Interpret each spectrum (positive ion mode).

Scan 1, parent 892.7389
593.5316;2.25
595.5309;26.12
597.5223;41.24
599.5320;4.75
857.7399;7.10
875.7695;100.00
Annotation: Ion formula probably C57H98NO6+. Some main peaks are unassigned, so the spectrum may be mixed. Eluted at 26.0 min.

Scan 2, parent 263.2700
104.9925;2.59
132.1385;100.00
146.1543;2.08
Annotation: Ion formula probably C14H35N2O2+. Confidence 0.74. Eluted at 26.0 min.
Peaks: 132.1385 C7H18NO+

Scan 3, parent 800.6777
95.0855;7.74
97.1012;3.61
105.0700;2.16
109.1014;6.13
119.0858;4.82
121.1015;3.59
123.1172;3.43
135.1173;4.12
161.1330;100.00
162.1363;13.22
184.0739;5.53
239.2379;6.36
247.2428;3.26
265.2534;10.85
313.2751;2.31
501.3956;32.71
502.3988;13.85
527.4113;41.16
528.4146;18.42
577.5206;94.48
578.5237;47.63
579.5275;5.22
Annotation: Ion formula probably C50H90NO6+. Eluted at 26.0 min.
Peaks: 95.0855 C7H11+ | 109.1014 C8H13+ | 119.0858 C9H11+ | 135.1173 C10H15+ | 161.1330 C12H17+ | 239.2379 C16H31O+ | 265.2534 C18H33O+ | 501.3956 C32H53O4+ | 527.4113 C34H55O4+ | 577.5206 C37H69O4+

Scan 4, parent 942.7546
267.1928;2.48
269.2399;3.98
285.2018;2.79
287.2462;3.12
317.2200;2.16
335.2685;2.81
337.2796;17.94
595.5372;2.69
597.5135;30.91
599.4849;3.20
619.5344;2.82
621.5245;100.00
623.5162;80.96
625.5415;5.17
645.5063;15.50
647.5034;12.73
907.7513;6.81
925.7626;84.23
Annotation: Ion formula probably C61H100NO6+. Eluted at 26.1 min.

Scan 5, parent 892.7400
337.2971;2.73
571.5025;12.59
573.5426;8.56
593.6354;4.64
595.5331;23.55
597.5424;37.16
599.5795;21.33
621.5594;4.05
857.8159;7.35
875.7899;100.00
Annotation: Ion formula probably C57H98NO6+. Some main peaks are unassigned, so the spectrum may be mixed. Eluted at 26.2 min.

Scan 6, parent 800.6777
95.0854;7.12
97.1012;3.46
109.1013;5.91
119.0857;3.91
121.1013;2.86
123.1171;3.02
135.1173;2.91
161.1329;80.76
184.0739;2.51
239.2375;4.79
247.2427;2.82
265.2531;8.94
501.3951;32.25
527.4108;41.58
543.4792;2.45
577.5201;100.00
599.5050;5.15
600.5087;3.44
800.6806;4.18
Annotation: Ion formula probably C50H90NO6+. Eluted at 26.2 min.
Peaks: 95.0854 C7H11+ | 109.1013 C8H13+ | 161.1329 C12H17+ | 239.2375 C16H31O+ | 265.2531 C18H33O+ | 501.3951 C32H53O4+ | 527.4108 C34H55O4+ | 577.5201 C37H69O4+ | 599.5050 C39H67O4+ | 800.6806 C50H90NO6+ precursor

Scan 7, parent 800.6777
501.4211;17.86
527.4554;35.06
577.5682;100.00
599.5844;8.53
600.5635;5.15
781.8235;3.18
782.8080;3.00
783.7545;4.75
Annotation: The ion is C50H90NO6+. This scan alone may not settle the call. Eluted at 26.2 min.

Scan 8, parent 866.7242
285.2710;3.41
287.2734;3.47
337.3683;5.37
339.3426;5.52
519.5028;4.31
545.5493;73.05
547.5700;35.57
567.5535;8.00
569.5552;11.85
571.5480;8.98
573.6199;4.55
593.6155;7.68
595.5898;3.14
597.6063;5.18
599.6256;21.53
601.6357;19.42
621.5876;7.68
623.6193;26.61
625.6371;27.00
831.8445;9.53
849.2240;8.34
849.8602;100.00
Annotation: Ion formula probably C55H96NO6+. Eluted at 26.2 min.

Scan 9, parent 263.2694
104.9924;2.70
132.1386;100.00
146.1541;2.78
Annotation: Ion formula probably C14H35N2O2+. Confidence 0.74. Eluted at 26.3 min.
Peaks: 132.1386 C7H18NO+

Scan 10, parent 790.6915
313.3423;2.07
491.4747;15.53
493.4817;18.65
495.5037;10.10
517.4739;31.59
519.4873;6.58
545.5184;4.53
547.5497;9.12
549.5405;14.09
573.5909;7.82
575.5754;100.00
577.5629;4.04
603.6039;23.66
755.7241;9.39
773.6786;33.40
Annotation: Ion formula probably C49H92NO6+. Eluted at 26.3 min.

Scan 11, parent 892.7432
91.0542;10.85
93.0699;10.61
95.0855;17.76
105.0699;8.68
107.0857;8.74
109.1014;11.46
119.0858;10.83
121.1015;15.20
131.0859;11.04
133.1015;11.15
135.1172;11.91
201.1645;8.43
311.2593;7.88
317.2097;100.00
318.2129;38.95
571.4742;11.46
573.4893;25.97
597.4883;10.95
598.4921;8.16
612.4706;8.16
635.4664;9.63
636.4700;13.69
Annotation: The ion is C57H98NO6+. Confidence 0.91. Eluted at 26.3 min.
Peaks: 91.0542 C7H7+ | 93.0699 C7H9+ | 95.0855 C7H11+ | 105.0699 C8H9+ | 107.0857 C8H11+ | 109.1014 C8H13+ | 119.0858 C9H11+ | 121.1015 C9H13+ | 131.0859 C10H11+ | 133.1015 C10H13+ | 135.1172 C10H15+ | 201.1645 C15H21+ | 311.2593 C19H35O3+ | 571.4742 C37H63O4+ | 573.4893 C37H65O4+ | 597.4883 C39H65O4+ | 635.4664 C41H63O5+

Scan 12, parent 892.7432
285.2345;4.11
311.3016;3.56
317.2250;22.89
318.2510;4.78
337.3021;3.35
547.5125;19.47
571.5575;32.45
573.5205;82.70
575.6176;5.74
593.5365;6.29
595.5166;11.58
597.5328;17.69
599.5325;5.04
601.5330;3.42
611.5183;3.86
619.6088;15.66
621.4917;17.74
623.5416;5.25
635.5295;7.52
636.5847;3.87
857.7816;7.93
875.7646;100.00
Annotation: Ion formula probably C57H98NO6+. This scan alone may not settle the call. Eluted at 26.3 min.

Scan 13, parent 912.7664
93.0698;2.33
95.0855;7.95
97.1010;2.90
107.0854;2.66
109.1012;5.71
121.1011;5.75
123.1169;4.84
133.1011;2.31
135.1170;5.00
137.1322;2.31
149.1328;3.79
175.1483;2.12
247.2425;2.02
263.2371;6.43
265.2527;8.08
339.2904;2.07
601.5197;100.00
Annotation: Ion formula probably C57H102NO7+. Eluted at 26.4 min.
Peaks: 95.0855 C7H11+ | 109.1012 C8H13+ | 121.1011 C9H13+ | 123.1169 C9H15+ | 135.1170 C10H15+ | 263.2371 C18H31O+ | 265.2527 C18H33O+ | 601.5197 C39H69O4+

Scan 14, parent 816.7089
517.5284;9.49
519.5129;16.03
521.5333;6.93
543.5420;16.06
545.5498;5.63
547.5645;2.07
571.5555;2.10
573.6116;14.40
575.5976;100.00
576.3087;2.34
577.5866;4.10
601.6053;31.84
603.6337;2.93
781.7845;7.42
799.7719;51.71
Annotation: Ion formula probably C51H94NO6+. This scan alone may not settle the call. Eluted at 26.4 min.

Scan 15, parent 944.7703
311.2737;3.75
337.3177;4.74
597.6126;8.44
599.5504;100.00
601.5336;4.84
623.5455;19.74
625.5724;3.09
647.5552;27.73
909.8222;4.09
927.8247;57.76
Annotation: Ion formula probably C61H102NO6+. Confidence 0.82. Eluted at 26.5 min.
Peaks: 601.5336 C43H69O+ | 623.5455 C45H69N+•

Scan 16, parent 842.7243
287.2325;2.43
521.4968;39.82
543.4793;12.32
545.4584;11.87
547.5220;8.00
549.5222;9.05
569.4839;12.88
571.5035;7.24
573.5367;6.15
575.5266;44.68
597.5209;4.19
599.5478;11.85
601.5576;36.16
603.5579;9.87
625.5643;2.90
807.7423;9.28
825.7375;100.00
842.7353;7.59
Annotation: Ion formula probably C53H96NO6+. Confidence 0.80. Eluted at 26.6 min.
Peaks: 521.4968 C37H63N+• | 543.4793 C36H63O3+ | 545.4584 C35H61O4+ | 547.5220 C40H67+ | 575.5266 C34H71O6+ | 601.5576 C40H73O3+ | 603.5579 C36H75O6+

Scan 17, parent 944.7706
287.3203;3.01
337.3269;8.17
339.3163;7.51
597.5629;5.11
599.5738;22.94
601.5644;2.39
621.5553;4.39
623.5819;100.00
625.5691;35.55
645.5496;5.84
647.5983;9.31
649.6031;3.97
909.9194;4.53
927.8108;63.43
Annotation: Ion formula probably C61H102NO6+. This scan alone may not settle the call. Eluted at 26.7 min.

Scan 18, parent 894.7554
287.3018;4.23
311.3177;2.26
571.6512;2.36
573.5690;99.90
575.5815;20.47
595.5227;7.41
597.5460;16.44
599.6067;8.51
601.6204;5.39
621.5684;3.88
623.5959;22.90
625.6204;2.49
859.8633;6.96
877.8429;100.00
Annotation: Ion formula probably C57H100NO6+. Eluted at 26.7 min.

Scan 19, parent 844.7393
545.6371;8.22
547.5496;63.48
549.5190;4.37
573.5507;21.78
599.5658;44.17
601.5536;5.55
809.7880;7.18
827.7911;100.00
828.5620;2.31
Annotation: The ion is C53H98NO6+. This scan alone may not settle the call. Eluted at 26.7 min.

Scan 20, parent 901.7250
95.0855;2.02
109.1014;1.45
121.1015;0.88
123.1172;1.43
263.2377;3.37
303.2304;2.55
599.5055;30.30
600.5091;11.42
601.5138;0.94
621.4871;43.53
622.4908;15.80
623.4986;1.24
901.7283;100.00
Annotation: Ion formula probably C57H98NaO6+. Eluted at 26.9 min.
Peaks: 95.0855 C7H11+ | 263.2377 C18H31O+ | 303.2304 C18H32NaO2+ | 599.5055 C39H67O4+ | 901.7283 C57H98NaO6+ precursor

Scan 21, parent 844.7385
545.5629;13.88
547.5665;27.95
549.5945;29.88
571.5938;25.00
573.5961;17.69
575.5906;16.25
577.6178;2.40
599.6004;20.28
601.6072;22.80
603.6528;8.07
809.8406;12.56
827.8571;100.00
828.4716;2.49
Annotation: The ion is C53H98NO6+. This scan alone may not settle the call. Eluted at 26.9 min.

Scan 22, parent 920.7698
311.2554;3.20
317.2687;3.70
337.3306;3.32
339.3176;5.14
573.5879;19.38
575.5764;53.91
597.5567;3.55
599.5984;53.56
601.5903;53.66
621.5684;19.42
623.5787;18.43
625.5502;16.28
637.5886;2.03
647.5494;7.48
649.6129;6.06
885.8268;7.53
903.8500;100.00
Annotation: Ion formula probably C59H102NO6+. Confidence 0.85. Eluted at 26.9 min.
Peaks: 575.5764 C39H75O2+ | 599.5984 C38H79O4+ | 601.5903 C41H77O2+ | 623.5787 C43H75O2+ | 649.6129 C42H81O4+

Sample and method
Source: Homo sapiens
Mass spectrometer: LTQ Velos ETD
Preparation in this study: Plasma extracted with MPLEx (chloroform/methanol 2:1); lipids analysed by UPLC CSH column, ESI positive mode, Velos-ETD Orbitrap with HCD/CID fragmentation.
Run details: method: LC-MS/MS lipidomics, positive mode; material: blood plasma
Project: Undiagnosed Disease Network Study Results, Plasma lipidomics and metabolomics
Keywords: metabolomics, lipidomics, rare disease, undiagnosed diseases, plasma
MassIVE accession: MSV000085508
